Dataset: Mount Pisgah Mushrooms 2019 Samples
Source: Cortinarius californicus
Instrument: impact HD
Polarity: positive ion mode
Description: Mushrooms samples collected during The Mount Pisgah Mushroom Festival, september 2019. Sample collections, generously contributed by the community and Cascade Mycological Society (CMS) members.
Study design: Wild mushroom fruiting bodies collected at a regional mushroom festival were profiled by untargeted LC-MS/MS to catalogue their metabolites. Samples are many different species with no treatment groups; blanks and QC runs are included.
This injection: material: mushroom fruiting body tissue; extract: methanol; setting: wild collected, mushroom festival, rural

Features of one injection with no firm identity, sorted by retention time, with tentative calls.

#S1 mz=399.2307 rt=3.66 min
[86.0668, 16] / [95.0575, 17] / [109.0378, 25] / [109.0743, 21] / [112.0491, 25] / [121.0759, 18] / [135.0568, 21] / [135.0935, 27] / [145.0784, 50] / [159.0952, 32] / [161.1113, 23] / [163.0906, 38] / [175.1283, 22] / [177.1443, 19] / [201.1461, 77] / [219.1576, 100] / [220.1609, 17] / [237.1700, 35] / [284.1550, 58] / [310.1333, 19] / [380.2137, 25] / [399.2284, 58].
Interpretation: By mass alone: 121.0759 C7H9N2+.

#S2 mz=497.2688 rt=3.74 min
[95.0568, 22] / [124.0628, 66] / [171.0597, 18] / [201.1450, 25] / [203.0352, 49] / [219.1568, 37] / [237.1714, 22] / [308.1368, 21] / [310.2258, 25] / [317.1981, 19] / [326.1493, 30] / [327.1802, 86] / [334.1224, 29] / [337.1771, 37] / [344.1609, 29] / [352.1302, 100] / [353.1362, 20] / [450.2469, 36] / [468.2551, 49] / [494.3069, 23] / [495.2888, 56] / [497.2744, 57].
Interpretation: No confident match or formula.

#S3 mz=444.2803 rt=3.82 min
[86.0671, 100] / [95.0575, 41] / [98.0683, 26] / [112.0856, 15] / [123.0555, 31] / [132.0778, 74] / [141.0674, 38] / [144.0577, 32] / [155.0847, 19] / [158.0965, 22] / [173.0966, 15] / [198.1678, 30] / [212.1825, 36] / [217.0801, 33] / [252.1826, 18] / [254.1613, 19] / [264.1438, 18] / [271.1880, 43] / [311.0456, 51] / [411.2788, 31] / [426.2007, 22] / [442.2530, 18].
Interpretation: By mass alone: 158.0965 C11H12N+, 155.0847 C12H11+, 123.0555 C6H7N2O+.

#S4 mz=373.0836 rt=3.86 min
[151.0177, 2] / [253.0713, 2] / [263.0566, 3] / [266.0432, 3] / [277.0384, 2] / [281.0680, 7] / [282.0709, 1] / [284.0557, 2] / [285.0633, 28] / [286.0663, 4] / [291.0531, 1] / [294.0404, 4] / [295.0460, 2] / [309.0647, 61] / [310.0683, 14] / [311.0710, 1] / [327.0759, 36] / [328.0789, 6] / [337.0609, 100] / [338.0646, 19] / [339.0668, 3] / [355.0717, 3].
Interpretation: Neutral losses: 2 H2O to 337.0609, CH2O2 to 327.0759. Tentative formulas, best first: C19H15F2N2O2S+ (93% of fragment height). Top candidate: [M+H]+ of C19H14F2N2O2S. Under C19H15F2N2O2S+: main product ions: 337.0609 C19H11F2N2S+, 327.0759 C18H13F2N2S+, 294.0404 C14H10F2NO2S+.

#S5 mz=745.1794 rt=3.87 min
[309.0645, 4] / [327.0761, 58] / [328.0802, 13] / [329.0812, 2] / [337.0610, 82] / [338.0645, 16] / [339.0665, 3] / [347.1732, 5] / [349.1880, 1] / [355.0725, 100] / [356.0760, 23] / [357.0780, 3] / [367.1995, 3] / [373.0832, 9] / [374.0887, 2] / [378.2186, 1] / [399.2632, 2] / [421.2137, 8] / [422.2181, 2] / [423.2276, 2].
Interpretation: Tentative formulas, best first: C26H37N2O23+ (100% of fragment height).

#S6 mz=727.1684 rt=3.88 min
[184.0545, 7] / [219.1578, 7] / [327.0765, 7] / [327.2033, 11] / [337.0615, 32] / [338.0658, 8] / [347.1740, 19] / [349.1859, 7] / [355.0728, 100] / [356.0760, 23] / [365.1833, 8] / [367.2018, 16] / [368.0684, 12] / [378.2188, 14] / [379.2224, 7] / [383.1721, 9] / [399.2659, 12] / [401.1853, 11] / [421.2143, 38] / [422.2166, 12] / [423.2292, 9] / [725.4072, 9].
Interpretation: Tentative formulas, best first: C26H35N2O22+ (93% of fragment height).

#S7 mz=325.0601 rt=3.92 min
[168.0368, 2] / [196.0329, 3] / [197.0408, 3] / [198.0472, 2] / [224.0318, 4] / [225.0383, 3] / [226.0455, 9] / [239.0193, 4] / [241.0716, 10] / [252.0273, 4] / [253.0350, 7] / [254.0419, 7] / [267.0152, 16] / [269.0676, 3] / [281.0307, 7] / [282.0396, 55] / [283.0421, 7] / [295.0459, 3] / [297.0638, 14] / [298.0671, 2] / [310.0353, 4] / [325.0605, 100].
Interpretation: Neutral losses: CO to 297.0638. Tentative formulas, best first: C18H8F3N2O+ (66% of fragment height). Top candidate: [M+H]+ of C18H7F3N2O. Under C18H8F3N2O+: assigned ions: 297.0638 C17H8F3N2+, 254.0419 C15H6F2NO+, 226.0455 C14H6F2N+, 197.0408 C13H6FO+.

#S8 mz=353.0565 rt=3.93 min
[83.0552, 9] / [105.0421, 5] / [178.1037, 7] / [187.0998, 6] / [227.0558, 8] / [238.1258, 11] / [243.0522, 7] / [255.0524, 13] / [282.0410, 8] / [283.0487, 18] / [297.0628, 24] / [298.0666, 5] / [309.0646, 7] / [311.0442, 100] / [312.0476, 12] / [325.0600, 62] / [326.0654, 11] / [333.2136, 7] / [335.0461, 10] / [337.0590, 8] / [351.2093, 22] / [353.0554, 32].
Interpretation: Neutral losses: CO to 325.0600, C2H2O to 311.0442. Tentative formulas, best first: C13H13N4O6S+ (60% of fragment height).

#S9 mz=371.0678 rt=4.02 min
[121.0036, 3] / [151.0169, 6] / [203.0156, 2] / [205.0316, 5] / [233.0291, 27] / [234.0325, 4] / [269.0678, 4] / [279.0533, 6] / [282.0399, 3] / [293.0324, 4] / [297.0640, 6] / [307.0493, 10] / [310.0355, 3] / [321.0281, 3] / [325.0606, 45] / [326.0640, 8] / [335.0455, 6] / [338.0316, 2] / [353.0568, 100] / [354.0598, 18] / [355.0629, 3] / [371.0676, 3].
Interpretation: Neutral losses: H2O to 353.0568, CH2O2 to 325.0606. Tentative formulas, best first: C16H14F3N2O3S+ (90% of fragment height). Top candidate: [M+H]+ of C16H13F3N2O3S. Under C16H14F3N2O3S+: peaks explained: 353.0568 C16H12F3N2O2S+, 335.0455 C16H10F3N2OS+, 325.0606 C15H12F3N2OS+, 205.0316 C11H9O2S+.

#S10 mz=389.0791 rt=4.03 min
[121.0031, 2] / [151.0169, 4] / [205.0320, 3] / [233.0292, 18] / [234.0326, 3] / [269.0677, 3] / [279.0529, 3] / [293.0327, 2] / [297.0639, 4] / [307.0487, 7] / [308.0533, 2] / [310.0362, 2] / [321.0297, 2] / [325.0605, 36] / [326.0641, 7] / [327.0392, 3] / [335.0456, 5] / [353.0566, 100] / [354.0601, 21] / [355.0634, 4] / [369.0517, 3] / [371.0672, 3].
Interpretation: Neutral losses: 2 H2O to 353.0566. Tentative formulas, best first: C16H16F3N2O4S+ (96% of fragment height).

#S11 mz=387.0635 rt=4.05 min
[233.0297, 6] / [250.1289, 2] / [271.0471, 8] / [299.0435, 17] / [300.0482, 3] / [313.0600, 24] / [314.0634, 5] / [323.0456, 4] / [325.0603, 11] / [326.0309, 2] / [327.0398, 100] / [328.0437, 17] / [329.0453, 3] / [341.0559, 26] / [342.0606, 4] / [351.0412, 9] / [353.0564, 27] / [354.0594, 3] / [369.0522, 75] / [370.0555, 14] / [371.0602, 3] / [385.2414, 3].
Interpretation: Neutral losses: H2O to 369.0522, CH2O2 to 341.0559.

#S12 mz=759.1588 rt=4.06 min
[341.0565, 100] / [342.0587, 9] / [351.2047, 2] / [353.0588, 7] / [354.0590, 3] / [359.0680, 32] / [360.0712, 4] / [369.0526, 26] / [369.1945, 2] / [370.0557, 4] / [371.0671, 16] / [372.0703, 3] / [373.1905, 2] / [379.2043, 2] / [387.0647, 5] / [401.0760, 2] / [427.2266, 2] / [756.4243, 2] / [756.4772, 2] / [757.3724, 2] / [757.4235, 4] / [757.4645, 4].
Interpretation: Tentative formulas, best first: C26H35N2O24+ (82% of fragment height).

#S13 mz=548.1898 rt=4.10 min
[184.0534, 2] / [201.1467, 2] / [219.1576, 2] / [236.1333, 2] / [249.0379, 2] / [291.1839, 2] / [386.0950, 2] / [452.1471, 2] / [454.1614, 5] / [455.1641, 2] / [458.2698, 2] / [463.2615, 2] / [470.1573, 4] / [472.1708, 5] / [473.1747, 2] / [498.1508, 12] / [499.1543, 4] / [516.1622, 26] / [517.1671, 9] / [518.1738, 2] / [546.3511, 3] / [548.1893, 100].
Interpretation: Best ion formula, uncertain: C28H31NNaO9+.
Annotated peaks: 548.1893 = C28H31NNaO9+ (precursor); 516.1622 = C27H27NNaO8+ loss of CH4O; 454.1614 = C26H25NNaO5+ loss of C2H6O4; 249.0379 = C10H10NaO6+

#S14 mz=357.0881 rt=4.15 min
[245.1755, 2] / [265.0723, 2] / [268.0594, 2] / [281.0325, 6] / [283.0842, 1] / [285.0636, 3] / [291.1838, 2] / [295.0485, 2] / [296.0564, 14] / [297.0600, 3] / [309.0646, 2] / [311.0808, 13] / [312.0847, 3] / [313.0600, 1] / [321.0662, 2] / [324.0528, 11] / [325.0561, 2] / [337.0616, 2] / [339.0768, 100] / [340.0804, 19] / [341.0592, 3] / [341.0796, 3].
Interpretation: Neutral losses: H2O to 339.0768, CH2O2 to 311.0808.

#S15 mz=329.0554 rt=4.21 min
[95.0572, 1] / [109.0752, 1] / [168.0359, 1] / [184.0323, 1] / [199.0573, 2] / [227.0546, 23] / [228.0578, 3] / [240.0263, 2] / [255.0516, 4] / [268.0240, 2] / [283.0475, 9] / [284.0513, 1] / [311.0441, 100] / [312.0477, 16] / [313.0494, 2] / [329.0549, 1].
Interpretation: Neutral losses: H2O to 311.0441. Tentative formulas, best first: C17H11F2N2OS+ (79% of fragment height). Top candidate: [M+H]+ of C17H10F2N2OS.

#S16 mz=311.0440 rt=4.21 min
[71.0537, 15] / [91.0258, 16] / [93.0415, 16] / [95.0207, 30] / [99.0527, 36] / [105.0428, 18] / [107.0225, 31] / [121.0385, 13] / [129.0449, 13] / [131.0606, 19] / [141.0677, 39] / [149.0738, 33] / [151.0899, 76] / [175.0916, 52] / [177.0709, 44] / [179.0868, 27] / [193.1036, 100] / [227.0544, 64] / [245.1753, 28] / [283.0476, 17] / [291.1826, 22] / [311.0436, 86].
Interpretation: Neutral losses: CO to 283.0476. By mass alone: 131.0606 C8H7N2+, 129.0449 C8H5N2+.

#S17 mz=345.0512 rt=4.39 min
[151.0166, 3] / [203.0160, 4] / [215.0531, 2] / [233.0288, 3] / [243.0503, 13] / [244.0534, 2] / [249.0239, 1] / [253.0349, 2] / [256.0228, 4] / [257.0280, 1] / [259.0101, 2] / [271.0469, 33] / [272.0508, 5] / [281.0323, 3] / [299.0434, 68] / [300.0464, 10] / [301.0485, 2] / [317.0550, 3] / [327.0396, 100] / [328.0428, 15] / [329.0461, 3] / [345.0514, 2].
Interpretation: Neutral losses: H2O to 327.0396. Tentative formulas, best first: C17H11F2N2O2S+ (80% of fragment height); C11H13N4O7S+ (79% of fragment height). Top candidate: [M+H]+ of C17H10F2N2O2S. Under C17H11F2N2O2S+: assigned ions: 327.0396 C17H9F2N2OS+, 299.0434 C16H9F2N2S+, 203.0160 C11H7O2S+.

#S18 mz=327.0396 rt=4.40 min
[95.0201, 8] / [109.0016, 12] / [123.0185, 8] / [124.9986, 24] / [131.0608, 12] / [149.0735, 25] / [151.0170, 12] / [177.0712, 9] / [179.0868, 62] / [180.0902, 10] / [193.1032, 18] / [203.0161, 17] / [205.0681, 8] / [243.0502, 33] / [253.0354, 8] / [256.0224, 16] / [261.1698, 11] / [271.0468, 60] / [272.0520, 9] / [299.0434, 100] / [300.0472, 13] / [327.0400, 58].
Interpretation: Neutral losses: CO to 299.0434. By mass alone: 131.0608 C8H7N2+, 123.0185 C5H3N2O2+.

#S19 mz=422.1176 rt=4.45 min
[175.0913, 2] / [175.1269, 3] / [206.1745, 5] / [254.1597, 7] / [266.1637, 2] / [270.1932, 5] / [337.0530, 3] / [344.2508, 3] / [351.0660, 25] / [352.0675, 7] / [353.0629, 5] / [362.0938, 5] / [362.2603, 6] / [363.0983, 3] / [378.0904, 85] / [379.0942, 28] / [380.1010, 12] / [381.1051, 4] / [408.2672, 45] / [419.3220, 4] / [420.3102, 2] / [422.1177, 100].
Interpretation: Best ion formula, uncertain: C22H20N3O4S+.
Annotated peaks: 422.1177 = C22H20N3O4S+ (precursor); 378.0904 = C20H16N3O3S+ loss of C2H4O; 351.0660 = C18H13N3O3S+•

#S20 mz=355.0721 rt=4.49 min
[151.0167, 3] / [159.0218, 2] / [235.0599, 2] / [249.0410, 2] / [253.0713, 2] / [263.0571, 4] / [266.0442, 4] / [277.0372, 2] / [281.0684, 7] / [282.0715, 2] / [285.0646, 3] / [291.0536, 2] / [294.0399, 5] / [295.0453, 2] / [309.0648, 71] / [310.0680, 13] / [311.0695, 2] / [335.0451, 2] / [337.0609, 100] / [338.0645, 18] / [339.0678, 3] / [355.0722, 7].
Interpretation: Neutral losses: H2O to 337.0609, CH2O2 to 309.0648.

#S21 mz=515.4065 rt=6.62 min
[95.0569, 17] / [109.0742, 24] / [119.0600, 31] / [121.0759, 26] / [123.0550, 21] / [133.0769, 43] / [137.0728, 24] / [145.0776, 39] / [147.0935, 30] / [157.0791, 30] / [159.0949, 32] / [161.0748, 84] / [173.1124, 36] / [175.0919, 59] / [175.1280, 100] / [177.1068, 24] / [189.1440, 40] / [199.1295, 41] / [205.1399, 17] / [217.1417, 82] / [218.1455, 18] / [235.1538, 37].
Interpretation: By mass alone: 121.0759 C7H9N2+, 119.0600 C7H7N2+.

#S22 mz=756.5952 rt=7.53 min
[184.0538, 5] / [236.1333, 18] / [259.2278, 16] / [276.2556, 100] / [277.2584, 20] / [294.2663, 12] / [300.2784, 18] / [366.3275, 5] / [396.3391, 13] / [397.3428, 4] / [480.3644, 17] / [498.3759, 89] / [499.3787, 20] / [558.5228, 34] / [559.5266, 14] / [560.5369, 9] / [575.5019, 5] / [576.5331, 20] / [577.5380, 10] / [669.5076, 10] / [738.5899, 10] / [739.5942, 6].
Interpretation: Best ion formula, uncertain: C43H82NO9+. A better scan would help confirm this.

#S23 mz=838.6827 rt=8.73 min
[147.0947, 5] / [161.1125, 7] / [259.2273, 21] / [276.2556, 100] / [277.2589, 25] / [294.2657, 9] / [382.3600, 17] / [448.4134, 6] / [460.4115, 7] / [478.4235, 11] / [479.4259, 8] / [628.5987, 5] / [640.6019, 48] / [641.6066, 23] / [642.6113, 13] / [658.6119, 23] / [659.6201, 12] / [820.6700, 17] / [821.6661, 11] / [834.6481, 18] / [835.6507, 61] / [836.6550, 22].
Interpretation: Best ion formula, uncertain: C49H92NO9+.
